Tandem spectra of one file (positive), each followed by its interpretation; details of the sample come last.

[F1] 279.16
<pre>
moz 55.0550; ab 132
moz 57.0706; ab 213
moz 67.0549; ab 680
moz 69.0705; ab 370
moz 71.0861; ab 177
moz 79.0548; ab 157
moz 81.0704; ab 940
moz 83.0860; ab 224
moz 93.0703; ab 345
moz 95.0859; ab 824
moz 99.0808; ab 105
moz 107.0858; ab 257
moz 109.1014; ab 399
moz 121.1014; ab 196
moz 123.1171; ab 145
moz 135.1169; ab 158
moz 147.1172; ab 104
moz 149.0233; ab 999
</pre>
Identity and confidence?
Small ions: 109.1014 C8H13+, 107.0858 C8H11+, 95.0859 C7H11+, 93.0703 C7H9+, 83.0860 C6H11+, 81.0704 C6H9+, 69.0705 C5H9+, 67.0549 C5H7+. No formula scored well. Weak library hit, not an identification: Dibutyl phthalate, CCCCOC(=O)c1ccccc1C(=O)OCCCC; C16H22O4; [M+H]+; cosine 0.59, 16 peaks. Observed at 6.1 min.

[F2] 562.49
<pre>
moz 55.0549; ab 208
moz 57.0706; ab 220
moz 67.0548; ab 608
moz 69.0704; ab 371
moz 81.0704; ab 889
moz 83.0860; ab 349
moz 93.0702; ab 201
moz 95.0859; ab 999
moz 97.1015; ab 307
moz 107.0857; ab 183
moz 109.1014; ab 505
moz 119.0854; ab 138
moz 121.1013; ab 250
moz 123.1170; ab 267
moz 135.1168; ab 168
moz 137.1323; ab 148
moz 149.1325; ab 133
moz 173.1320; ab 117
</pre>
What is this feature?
Ion formula probably C36H65O4+. The selected precursor is its M+1 isotope peak. Observed at 6.1 min.

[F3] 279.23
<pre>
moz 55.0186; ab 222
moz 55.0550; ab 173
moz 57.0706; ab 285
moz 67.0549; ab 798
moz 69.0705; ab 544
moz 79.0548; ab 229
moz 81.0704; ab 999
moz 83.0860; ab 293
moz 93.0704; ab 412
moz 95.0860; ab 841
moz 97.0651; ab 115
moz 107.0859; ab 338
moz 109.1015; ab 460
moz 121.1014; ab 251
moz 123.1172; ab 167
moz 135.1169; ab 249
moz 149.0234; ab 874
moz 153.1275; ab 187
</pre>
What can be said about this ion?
Small ions: 83.0860 C6H11+, 79.0548 C6H7+, 69.0705 C5H9+, 67.0549 C5H7+, 57.0706 C4H9+, 55.0550 C4H7+, 55.0186 C3H3O+. No formula scored well. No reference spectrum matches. Observed at 6.1 min.

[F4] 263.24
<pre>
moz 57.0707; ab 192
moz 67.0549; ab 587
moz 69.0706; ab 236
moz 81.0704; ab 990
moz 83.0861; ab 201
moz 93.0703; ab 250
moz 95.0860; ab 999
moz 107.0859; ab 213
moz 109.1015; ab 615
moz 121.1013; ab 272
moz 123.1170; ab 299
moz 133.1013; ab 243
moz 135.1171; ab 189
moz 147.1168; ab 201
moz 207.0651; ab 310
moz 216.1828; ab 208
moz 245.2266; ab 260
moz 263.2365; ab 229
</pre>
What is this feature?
Small ions: 57.0707 C4H9+. No formula scored well. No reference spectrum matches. Observed at 6.2 min.

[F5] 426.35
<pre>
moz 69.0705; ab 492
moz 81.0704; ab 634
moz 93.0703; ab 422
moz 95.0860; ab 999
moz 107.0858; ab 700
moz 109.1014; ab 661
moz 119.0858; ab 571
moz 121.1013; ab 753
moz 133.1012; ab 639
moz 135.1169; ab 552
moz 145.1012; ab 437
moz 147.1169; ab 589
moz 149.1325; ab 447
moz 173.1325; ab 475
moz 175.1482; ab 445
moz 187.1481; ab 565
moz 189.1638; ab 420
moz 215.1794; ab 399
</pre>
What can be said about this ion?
Small ions: 173.1325 C13H17+, 147.1169 C11H15+, 119.0858 C9H11+, 109.1014 C8H13+, 107.0858 C8H11+, 95.0860 C7H11+, 81.0704 C6H9+, 69.0705 C5H9+. No formula scored well. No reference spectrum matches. Observed at 6.2 min.

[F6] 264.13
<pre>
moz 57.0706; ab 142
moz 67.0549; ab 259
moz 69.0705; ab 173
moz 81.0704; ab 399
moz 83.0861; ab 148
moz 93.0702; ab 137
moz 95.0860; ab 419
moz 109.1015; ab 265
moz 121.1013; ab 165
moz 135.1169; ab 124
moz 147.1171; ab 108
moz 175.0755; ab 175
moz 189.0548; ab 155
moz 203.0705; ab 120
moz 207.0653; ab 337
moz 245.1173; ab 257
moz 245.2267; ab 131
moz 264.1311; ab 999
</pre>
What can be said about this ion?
Ion formula probably C15H19O4+. The selected precursor is its M+1 isotope peak. Observed at 6.1 min.

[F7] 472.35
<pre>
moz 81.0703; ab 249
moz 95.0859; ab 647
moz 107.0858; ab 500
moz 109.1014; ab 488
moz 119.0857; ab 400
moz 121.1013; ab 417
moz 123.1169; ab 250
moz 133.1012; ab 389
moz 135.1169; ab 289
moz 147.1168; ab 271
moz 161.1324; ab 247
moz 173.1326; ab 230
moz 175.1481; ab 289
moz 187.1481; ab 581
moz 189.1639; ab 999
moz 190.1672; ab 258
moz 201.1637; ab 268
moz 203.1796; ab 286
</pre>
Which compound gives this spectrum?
Likely formula C30H46O4 ([M+H]+, ion C30H47O4+). The selected precursor is its M+1 isotope peak. Observed at 6.2 min.

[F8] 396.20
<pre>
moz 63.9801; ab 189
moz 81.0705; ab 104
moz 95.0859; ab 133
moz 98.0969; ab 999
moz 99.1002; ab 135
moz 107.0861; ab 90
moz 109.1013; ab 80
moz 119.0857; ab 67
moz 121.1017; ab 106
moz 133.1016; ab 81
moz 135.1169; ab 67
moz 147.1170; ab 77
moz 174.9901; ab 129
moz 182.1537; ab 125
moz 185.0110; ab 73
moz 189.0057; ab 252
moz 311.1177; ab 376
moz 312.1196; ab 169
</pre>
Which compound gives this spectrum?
Small ions: 147.1170 C11H15+, 119.0857 C9H11+, 109.1013 C8H13+, 107.0861 C8H11+, 98.0969 C6H12N+, 95.0859 C7H11+, 81.0705 C6H9+. No formula scored well. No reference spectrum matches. Observed at 6.1 min.

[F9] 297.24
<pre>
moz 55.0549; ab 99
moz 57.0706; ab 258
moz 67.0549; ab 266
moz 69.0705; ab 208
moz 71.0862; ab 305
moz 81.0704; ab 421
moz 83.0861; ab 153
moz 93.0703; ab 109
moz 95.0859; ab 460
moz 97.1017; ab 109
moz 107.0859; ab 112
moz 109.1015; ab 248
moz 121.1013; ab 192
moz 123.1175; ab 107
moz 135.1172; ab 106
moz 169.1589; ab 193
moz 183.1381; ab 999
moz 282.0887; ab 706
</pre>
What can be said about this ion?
Small ions: 97.1017 C7H13+, 95.0859 C7H11+, 83.0861 C6H11+, 81.0704 C6H9+, 71.0862 C5H11+, 69.0705 C5H9+, 67.0549 C5H7+, 57.0706 C4H9+. No formula scored well. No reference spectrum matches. Observed at 6.1 min.

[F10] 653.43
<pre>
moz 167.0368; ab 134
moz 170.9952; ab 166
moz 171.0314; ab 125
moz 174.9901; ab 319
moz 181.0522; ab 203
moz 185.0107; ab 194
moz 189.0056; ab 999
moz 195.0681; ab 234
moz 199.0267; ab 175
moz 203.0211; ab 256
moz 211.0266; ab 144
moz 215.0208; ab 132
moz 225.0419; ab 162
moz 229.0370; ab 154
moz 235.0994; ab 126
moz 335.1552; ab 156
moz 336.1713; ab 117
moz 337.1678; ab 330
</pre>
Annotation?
No formula scored well. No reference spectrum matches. Observed at 6.1 min.

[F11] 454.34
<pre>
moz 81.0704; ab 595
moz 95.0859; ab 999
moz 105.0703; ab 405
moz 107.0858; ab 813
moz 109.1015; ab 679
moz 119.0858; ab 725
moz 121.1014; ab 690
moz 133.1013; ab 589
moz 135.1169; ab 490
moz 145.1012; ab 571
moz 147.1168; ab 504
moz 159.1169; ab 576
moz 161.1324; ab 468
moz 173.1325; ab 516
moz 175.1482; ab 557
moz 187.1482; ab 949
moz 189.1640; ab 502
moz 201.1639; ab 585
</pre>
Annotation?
The ion is C30H45O3+. The selected precursor is its M+1 isotope peak. Observed at 6.2 min.

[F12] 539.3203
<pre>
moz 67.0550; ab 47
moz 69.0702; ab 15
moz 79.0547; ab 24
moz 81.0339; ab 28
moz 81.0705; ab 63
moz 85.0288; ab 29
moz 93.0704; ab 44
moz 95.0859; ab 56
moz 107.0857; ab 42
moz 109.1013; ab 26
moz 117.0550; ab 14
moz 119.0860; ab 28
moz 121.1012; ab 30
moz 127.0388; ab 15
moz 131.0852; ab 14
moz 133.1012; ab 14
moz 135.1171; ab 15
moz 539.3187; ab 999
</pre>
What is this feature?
Small ions: 119.0860 C9H11+, 107.0857 C8H11+, 95.0859 C7H11+, 93.0704 C7H9+, 85.0288 C4H5O2+, 81.0705 C6H9+, 81.0339 C5H5O+, 67.0550 C5H7+. No formula scored well. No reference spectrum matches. Observed at 6.2 min.

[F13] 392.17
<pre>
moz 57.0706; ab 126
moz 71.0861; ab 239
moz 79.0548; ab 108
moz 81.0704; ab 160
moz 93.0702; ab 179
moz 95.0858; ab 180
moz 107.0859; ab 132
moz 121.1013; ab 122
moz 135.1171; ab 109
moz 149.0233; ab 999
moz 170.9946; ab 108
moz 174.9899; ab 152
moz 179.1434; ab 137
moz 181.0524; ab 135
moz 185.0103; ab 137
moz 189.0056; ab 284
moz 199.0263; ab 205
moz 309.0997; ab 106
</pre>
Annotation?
Reads as metal adduct ion. A better scan would help confirm this. Observed at 6.1 min.

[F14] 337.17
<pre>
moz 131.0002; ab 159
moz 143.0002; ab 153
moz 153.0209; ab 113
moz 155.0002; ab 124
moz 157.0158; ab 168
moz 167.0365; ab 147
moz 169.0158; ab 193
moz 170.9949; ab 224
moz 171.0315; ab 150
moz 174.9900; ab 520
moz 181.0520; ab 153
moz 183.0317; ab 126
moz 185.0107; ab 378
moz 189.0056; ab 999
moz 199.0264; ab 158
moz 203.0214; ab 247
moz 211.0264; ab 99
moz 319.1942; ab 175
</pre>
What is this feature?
Reads as nickel adduct ion (NiC15H35O2S+). Observed at 6.1 min.

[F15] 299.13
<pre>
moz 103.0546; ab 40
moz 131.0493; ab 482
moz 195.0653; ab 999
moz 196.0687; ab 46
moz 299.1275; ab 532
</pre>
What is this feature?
No formula scored well. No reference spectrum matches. Observed at 6.1 min.

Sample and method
Organism or sample type: Euphorbiaceae
Acquired on: Q-Exactive Plus
Preparation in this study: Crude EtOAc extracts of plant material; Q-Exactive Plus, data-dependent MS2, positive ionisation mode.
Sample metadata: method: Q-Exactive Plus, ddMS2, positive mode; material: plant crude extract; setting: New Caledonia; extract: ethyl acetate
Dataset: New Caledonian Euphorbiaceae part1
MassIVE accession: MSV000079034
